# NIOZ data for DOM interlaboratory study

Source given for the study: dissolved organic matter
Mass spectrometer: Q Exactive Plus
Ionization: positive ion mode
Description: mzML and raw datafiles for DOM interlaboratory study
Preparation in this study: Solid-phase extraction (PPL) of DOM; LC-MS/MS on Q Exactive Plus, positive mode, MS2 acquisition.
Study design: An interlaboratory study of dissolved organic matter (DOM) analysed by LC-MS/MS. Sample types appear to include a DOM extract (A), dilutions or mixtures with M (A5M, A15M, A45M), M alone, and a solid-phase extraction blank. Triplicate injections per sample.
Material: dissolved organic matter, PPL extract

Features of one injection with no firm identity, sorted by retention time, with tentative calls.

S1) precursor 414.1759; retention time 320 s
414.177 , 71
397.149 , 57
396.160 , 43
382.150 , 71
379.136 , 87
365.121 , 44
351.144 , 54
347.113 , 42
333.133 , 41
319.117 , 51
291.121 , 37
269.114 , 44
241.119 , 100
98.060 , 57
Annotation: Tentative composition C19H28NO9+.

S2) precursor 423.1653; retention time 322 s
423.166 , 100 (C21H27O9+ precursor)
405.160 , 27
391.148 , 26
373.129 , 18 (C20H21O7+)
363.149 , 19
359.154 , 18
345.135 , 29 (C19H21O6+)
331.120 , 16
327.124 , 18 (C19H19O5+)
299.128 , 18 (C18H19O4+)
285.112 , 17 (C17H17O4+)
257.118 , 16 (C16H17O3+)
239.107 , 20 (C16H15O2+)
225.092 , 15 (C15H13O2+)
Annotation: Ion C21H27O9+, likely [M+H]+ of C21H26O9; structure open. Confidence 0.79.

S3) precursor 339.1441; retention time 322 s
339.144 , 100 (C17H23O7+ precursor)
321.132 , 30
307.124 , 35
293.139 , 24 (C16H21O5+)
279.124 , 28 (C15H19O5+)
261.110 , 37
247.095 , 26
243.102 , 26 (C15H15O3+)
233.116 , 37
219.101 , 35
215.107 , 36 (C14H15O2+)
205.085 , 25
201.091 , 32 (C13H13O2+)
173.096 , 29 (C12H13O+)
Annotation: Ion C17H23O7+, likely [M+H]+ of C17H22O7; structure open. Confidence 0.85.

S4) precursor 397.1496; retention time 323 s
397.149 , 100 (C19H25O9+ precursor)
379.138 , 19
365.128 , 32
347.112 , 21
337.133 , 22
319.119 , 28 (C17H19O6+)
301.107 , 29 (C17H17O5+)
287.091 , 19
273.112 , 34
259.096 , 22
231.102 , 27 (C14H15O3+)
217.085 , 18
213.091 , 19 (C14H13O2+)
203.106 , 19
Annotation: Ion C19H25O9+, likely [M+H]+ of C19H24O9; structure open. Confidence 0.94.

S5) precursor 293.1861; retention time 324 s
293.186 , 15 (C16H25N2O3+ precursor)
247.132 , 11
233.118 , 13 (C14H17O3+)
233.078 , 12
215.106 , 13
205.086 , 11 (C12H13O3+)
201.091 , 11 (C13H13O2+)
187.112 , 13 (C13H15O+)
180.102 , 77 (C10H14NO2+)
173.096 , 14 (C12H13O+)
159.081 , 13 (C11H11O+)
146.118 , 18 (C7H16NO2+)
120.081 , 85 (C8H10N+)
86.097 , 100 (C5H12N+)
Annotation: Tentatively COC(=O)C(Cc1ccccc1)NC(=O)C(N)CC(C)C or a related isomer (C16H24N2O3, [M+H]+). Likely class: Carboxylic acids and derivatives. Confidence 0.52.
Ranked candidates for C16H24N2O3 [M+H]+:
COC(=O)C(Cc1ccccc1)NC(=O)C(N)CC(C)C, p=0.39
something else, p=0.61

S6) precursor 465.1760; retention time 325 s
465.178 , 100 (C23H29O10+ precursor)
447.172 , 26
433.159 , 23
433.111 , 13
415.139 , 14 (C22H23O8+)
405.158 , 13
387.146 , 17 (C21H23O7+)
373.131 , 13
369.134 , 12 (C21H21O6+)
355.118 , 12 (C20H19O6+)
341.139 , 15 (C20H21O5+)
313.144 , 12 (C19H21O4+)
253.122 , 11 (C17H17O2+)
83.050 , 12 (C5H7O+)
Annotation: Tentative composition C23H29O10+. Confidence 0.84.

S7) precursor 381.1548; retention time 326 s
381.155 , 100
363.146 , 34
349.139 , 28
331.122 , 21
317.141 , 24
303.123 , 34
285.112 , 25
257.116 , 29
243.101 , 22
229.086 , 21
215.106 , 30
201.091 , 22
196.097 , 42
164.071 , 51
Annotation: Ion formula C19H25O8+; adduct and structure open. A better scan would help confirm this.

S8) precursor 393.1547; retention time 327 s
393.155 , 100 (C20H25O8+ precursor)
375.145 , 22 (C20H23O7+)
361.138 , 16
347.143 , 13
333.136 , 14
329.139 , 13 (C19H21O5+)
315.123 , 18 (C18H19O5+)
301.144 , 14 (C18H21O4+)
287.128 , 16 (C17H19O4+)
269.117 , 16
255.102 , 15 (C16H15O3+)
245.116 , 13
241.123 , 14 (C16H17O2+)
227.107 , 16 (C15H15O2+)
Annotation: Ion C20H25O8+, likely [M+H]+ of C20H24O8; structure open. Confidence 0.85.

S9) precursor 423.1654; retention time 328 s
423.167 , 100 (C21H27O9+ precursor)
405.158 , 26
391.150 , 19
391.112 , 44
359.150 , 18 (C20H23O6+)
345.135 , 23 (C19H21O6+)
331.120 , 18
327.124 , 28 (C19H19O5+)
317.139 , 18 (C18H21O5+)
303.123 , 17 (C17H19O5+)
299.128 , 23
299.092 , 18
285.112 , 21 (C17H17O4+)
257.117 , 21 (C16H17O3+)
Annotation: Ion C21H27O9+, likely [M+H]+ of C21H26O9; structure open. Confidence 0.83.

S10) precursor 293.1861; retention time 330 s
275.129 , 17
261.085 , 14
247.132 , 14
233.115 , 22
233.078 , 17
215.107 , 17 (C14H15O2+)
187.112 , 19 (C13H15O+)
187.076 , 16
173.096 , 19 (C12H13O+)
163.076 , 15 (C10H11O2+)
159.081 , 15 (C11H11O+)
146.118 , 30 (C7H16NO2+)
120.081 , 100 (C8H10N+)
86.097 , 23 (C5H12N+)
Annotation: Tentatively COC(=O)C(CC(C)C)NC(=O)C(N)Cc1ccccc1 or a related isomer (C16H24N2O3, [M+H]+). Confidence 0.51.
Ranked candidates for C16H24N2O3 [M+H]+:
COC(=O)C(CC(C)C)NC(=O)C(N)Cc1ccccc1, p=0.36
something else, p=0.64

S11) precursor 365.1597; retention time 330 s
365.162 , 100 (C19H25O7+ precursor)
347.151 , 39 (C19H23O6+)
333.142 , 32
333.105 , 45
305.141 , 35
305.103 , 32 (C16H17O6+)
301.144 , 30 (C18H21O4+)
287.128 , 32 (C17H19O4+)
259.132 , 31
259.095 , 35
241.122 , 28
231.101 , 30
227.106 , 30
201.091 , 28 (C13H13O2+)
Annotation: Ion C19H25O7+, likely [M+H]+ of C19H24O7; structure open. Confidence 0.91.

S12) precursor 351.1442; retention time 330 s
351.144 , 100 (C18H23O7+ precursor)
333.134 , 17 (C18H21O6+)
319.123 , 14
305.139 , 17 (C17H21O5+)
291.125 , 20 (C16H19O5+)
287.128 , 13 (C17H19O4+)
273.112 , 20
259.094 , 13
245.117 , 25 (C15H17O3+)
231.101 , 18
227.106 , 15 (C15H15O2+)
185.096 , 13 (C13H13O+)
173.097 , 12 (C12H13O+)
159.081 , 12 (C11H11O+)
Annotation: Ion C18H23O7+, likely [M+H]+ of C18H22O7; structure open. Confidence 0.89.

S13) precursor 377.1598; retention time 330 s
377.162 , 100 (C20H25O7+ precursor)
359.153 , 26
345.141 , 22
345.100 , 19
331.155 , 23 (C19H23O5+)
317.141 , 20
317.106 , 24
299.128 , 30 (C18H19O4+)
285.113 , 17 (C17H17O4+)
271.132 , 21
257.118 , 22 (C16H17O3+)
253.123 , 24 (C17H17O2+)
243.100 , 18
225.092 , 18 (C15H13O2+)
Annotation: Ion C20H25O7+, likely [M+H]+ of C20H24O7; structure open. Confidence 0.83.

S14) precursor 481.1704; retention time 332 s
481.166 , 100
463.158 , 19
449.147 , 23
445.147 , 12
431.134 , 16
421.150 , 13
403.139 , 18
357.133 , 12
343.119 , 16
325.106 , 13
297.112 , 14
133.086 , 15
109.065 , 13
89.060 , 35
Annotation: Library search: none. Formula: undetermined. Precursor loses C2H4O2 to 421.150. Low-mass fragments fit 133.086 C6H13O3+, 109.065 C7H9O+, 89.060 C4H9O2+.

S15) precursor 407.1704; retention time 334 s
407.173 , 100 (C21H27O8+ precursor)
389.167 , 28
375.150 , 30
361.167 , 18
343.154 , 19 (C20H23O5+)
329.139 , 30 (C19H21O5+)
329.102 , 20
315.123 , 24 (C18H19O5+)
301.144 , 19 (C18H21O4+)
301.107 , 19 (C17H17O5+)
283.133 , 24 (C18H19O3+)
269.118 , 21 (C17H17O3+)
255.102 , 20 (C16H15O3+)
241.122 , 20 (C16H17O2+)
Annotation: Ion C21H27O8+, likely [M+H]+ of C21H26O8; structure open. Confidence 0.84.

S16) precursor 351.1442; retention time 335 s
351.143 , 100 (C18H23O7+ precursor)
333.135 , 24 (C18H21O6+)
319.121 , 21
305.138 , 28
291.124 , 23 (C16H19O5+)
273.112 , 31 (C16H17O4+)
259.133 , 20
245.117 , 32 (C15H17O3+)
231.100 , 26
217.122 , 20
213.092 , 21 (C14H13O2+)
203.107 , 23 (C13H15O2+)
173.096 , 23 (C12H13O+)
145.101 , 24 (C11H13+)
Annotation: Ion C18H23O7+, likely [M+H]+ of C18H22O7; structure open. Confidence 0.87.

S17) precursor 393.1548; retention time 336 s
393.156 , 100 (C20H25O8+ precursor)
375.145 , 21 (C20H23O7+)
361.137 , 40
333.135 , 18 (C18H21O6+)
329.140 , 20 (C19H21O5+)
315.124 , 22 (C18H19O5+)
301.113 , 13
297.112 , 15 (C18H17O4+)
287.128 , 17 (C17H19O4+)
273.113 , 17 (C16H17O4+)
269.118 , 16 (C17H17O3+)
255.102 , 15 (C16H15O3+)
227.107 , 15 (C15H15O2+)
185.096 , 13 (C13H13O+)
Annotation: Tentative composition C20H25O8+. Confidence 0.58.

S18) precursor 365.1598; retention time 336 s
365.161 , 100 (C19H25O7+ precursor)
347.233 , 45
347.149 , 37 (C19H23O6+)
333.141 , 29
319.155 , 26 (C18H23O5+)
305.139 , 27 (C17H21O5+)
301.143 , 27 (C18H21O4+)
287.128 , 43 (C17H19O4+)
259.133 , 29 (C16H19O3+)
259.095 , 28
245.116 , 26
231.101 , 25
227.106 , 27 (C15H15O2+)
213.092 , 27 (C14H13O2+)
Annotation: Ion formula C19H25O7+; adduct and structure open. Confidence 0.96.

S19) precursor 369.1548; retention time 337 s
369.154 , 100 (C18H25O8+ precursor)
351.229 , 40
337.129 , 42 (C17H21O7+)
319.119 , 48 (C17H19O6+)
291.123 , 60 (C16H19O5+)
273.112 , 56 (C16H17O4+)
259.095 , 41
245.118 , 63 (C15H17O3+)
231.101 , 62
217.087 , 41 (C13H13O3+)
213.091 , 36
203.107 , 41 (C13H15O2+)
203.070 , 37 (C12H11O3+)
189.091 , 38 (C12H13O2+)
Annotation: Ion C18H25O8+, likely [M+H]+ of C18H24O8; structure open. Confidence 0.86.

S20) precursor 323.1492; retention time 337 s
323.149 , 100 (C17H23O6+ precursor)
305.139 , 35 (C17H21O5+)
263.088 , 27
259.133 , 26 (C16H19O3+)
245.117 , 43
245.080 , 28
231.101 , 35
217.122 , 30
217.086 , 41 (C13H13O3+)
203.107 , 40 (C13H15O2+)
203.070 , 29 (C12H11O3+)
189.091 , 32 (C12H13O2+)
175.076 , 27 (C11H11O2+)
159.080 , 26 (C11H11O+)
Annotation: Ion C17H23O6+, likely [M+H]+ of C17H22O6; structure open. Confidence 0.84.

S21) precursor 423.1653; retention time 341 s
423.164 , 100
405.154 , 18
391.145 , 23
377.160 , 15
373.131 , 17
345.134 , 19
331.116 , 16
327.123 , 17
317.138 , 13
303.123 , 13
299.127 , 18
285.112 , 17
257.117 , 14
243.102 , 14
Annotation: Ion C21H27O9+, likely [M+H]+ of C21H26O9; structure open.

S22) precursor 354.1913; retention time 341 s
354.191 , 100 (C18H28NO6+ precursor)
294.170 , 77
262.144 , 21 (C15H20NO3+)
234.149 , 17 (C14H20NO2+)
230.118 , 9
205.122 , 9 (C13H17O2+)
203.107 , 14 (C13H15O2+)
202.123 , 20 (C13H16NO+)
175.112 , 14 (C12H15O+)
166.086 , 12 (C9H12NO2+)
140.071 , 12 (C7H10NO2+)
95.086 , 32 (C7H11+)
88.040 , 48 (C3H6NO2+)
80.050 , 21 (C5H6N+)
Annotation: Ion C18H28NO6+, likely [M+H]+ of C18H27NO6; structure open. Confidence 0.97.
Ranked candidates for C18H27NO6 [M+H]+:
COC(=O)CC1C(C(C)=CC=CC(C)C(=O)OC)CNC1C(=O)OC (in silico), p=0.14
something else, p=0.86

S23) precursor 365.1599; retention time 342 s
365.161 , 100 (C19H25O7+ precursor)
347.149 , 31 (C19H23O6+)
333.136 , 24
319.155 , 27 (C18H23O5+)
305.140 , 29 (C17H21O5+)
287.128 , 36
259.134 , 28 (C16H19O3+)
259.096 , 28 (C15H15O4+)
245.116 , 26
245.080 , 21
241.122 , 25 (C16H17O2+)
231.101 , 23
227.106 , 26
213.091 , 27 (C14H13O2+)
Annotation: Ion C19H25O7+, likely [M+H]+ of C19H24O7; structure open. Confidence 0.94.

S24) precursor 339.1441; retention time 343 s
339.143 , 100 (C17H23O7+ precursor)
321.134 , 36 (C17H21O6+)
307.119 , 33 (C16H19O6+)
293.139 , 30 (C16H21O5+)
279.121 , 35
261.112 , 59
247.095 , 34
243.102 , 38 (C15H15O3+)
233.117 , 42
219.101 , 51 (C13H15O3+)
215.107 , 38 (C14H15O2+)
205.086 , 34
201.091 , 42 (C13H13O2+)
173.096 , 43 (C12H13O+)
Annotation: Ion C17H23O7+, likely [M+H]+ of C17H22O7; structure open. Confidence 0.96.

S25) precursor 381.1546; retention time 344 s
381.155 , 100 (C19H25O8+ precursor)
363.144 , 28
349.135 , 30
335.150 , 22 (C18H23O6+)
331.119 , 23 (C18H19O6+)
321.136 , 19
303.124 , 28 (C17H19O5+)
285.112 , 23 (C17H17O4+)
275.128 , 20 (C16H19O4+)
257.117 , 29
243.102 , 24 (C15H15O3+)
229.122 , 21
215.107 , 26 (C14H15O2+)
173.097 , 20 (C12H13O+)
Annotation: Ion C19H25O8+, likely [M+H]+ of C19H24O8; structure open. Confidence 0.89.

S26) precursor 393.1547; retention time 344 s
393.153 , 100 (C20H25O8+ precursor)
375.143 , 19
361.133 , 17
343.118 , 13 (C19H19O6+)
333.135 , 14 (C18H21O6+)
315.123 , 18 (C18H19O5+)
297.113 , 13 (C18H17O4+)
287.128 , 18 (C17H19O4+)
273.112 , 15 (C16H17O4+)
269.117 , 17
255.101 , 14
241.122 , 13 (C16H17O2+)
227.107 , 14 (C15H15O2+)
213.091 , 12 (C14H13O2+)
Annotation: Ion C20H25O8+, likely [M+H]+ of C20H24O8; structure open. Confidence 0.91.

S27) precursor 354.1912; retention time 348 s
354.191 , 100 (C18H28NO6+ precursor)
322.129 , 8
294.170 , 73
262.144 , 21 (C15H20NO3+)
234.149 , 19 (C14H20NO2+)
203.107 , 13 (C13H15O2+)
202.123 , 15 (C13H16NO+)
175.112 , 11 (C12H15O+)
166.086 , 13 (C9H12NO2+)
140.071 , 23 (C7H10NO2+)
138.091 , 11 (C8H12NO+)
95.086 , 26 (C7H11+)
88.040 , 43 (C3H6NO2+)
80.050 , 29 (C5H6N+)
Annotation: Ion C18H28NO6+, likely [M+H]+ of C18H27NO6; structure open. Confidence 0.96.
Ranked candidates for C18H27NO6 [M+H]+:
COC(=O)CC1C(C(C)=CC=CC(C)C(=O)OC)CNC1C(=O)OC (in silico), p=0.14
something else, p=0.86

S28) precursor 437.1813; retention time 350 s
419.179 , 75
419.132 , 67
405.167 , 100
359.152 , 74
345.134 , 71 (C19H21O6+)
341.139 , 84 (C20H21O5+)
337.140 , 73
331.118 , 75
327.124 , 69 (C19H19O5+)
313.141 , 73
313.110 , 74
281.116 , 69
239.107 , 67 (C16H15O2+)
227.107 , 67 (C15H15O2+)
Annotation: Ion formula C22H29O9+; adduct and structure open. A better scan would help confirm this. Confidence 0.95.

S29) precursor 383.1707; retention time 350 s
383.173 , 100 (C19H27O8+ precursor)
305.137 , 84
305.105 , 81
287.128 , 90
277.105 , 71
273.113 , 71 (C16H17O4+)
259.096 , 69
245.118 , 78 (C15H17O3+)
245.080 , 78
231.101 , 83
217.086 , 89 (C13H13O3+)
201.091 , 69 (C13H13O2+)
189.091 , 70 (C12H13O2+)
173.096 , 84 (C12H13O+)
Annotation: Ion C19H27O8+, likely [M+H]+ of C19H26O8; structure open. Confidence 0.94.
